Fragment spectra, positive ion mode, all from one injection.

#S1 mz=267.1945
>20%	107.0855 [C8H11+ (loss of C8H16O3)],98.9845,207.1745 [C14H23O+ (loss of C2H4O2)],57.0706 [C4H9+]
5-20%	105.0702 [C8H9+ (loss of C8H18O3)],189.1644 [C14H21+ (loss of C2H6O3)],85.0655 [C5H9O+ (loss of C11H18O2)],51.9840
-> Ion C16H27O3+, likely [M+H]+ of C16H26O3; structure open. Confidence 0.76. Observed at 592 s.
Structure candidates for C16H26O3 [M+H]+, most likely first: Juvabione, COC(=O)C1=CCC(C(C)CC(=O)CC(C)C)CC1 0.23; none of these 0.77

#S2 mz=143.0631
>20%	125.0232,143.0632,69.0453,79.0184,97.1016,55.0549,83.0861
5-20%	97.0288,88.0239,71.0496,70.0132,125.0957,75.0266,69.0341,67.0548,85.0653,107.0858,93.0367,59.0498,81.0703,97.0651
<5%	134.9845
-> Ion formula probably C6H11N2S+. The call may need more than this one scan. Observed at 592 s.

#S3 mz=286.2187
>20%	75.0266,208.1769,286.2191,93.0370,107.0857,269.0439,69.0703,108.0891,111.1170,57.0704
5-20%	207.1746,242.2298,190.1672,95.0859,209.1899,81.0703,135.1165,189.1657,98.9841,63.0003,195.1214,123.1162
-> Losses from the precursor: CO2 to 242.2298. Fragments with one fitting formula: 123.1162 C9H15+, 111.1170 C8H15+, 95.0859 C7H11+, 81.0703 C6H9+, 69.0703 C5H9+, 57.0704 C4H9+. Observed at 593 s.

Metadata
The study covers: Bacteria, Fungi
Instrument: Q Exactive Plus
Preparation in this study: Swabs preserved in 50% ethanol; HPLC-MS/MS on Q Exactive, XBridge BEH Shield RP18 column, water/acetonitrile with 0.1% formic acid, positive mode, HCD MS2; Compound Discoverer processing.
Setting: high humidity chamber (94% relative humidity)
Material: building material coupon swab
Project: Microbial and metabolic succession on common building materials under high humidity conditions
Keywords: metabolomics, built environment
